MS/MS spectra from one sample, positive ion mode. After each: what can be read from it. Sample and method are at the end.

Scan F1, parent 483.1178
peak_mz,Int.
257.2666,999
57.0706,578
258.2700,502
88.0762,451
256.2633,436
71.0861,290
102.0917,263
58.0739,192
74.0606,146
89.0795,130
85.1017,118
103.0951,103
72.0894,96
By mass alone: 102.0917 C5H12NO+, 88.0762 C4H10NO+, 85.1017 C6H13+, 74.0606 C3H8NO+, 71.0861 C5H11+, 57.0706 C4H9+. CE 30.

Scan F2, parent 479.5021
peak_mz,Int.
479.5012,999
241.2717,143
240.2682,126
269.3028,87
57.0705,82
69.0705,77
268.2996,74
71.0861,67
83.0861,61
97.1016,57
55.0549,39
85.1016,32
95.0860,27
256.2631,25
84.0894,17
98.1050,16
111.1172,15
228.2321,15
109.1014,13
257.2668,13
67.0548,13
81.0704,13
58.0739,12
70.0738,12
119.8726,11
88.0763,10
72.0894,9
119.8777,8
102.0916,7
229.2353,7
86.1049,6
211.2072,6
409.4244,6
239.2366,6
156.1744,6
The ion is C32H64NO+. What was isolated is the M+1 isotope of that ion. CE 30.

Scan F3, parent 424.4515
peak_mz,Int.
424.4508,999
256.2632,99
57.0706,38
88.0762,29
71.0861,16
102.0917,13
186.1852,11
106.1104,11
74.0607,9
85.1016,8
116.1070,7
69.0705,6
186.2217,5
The ion is C28H58NO+. CE 30.
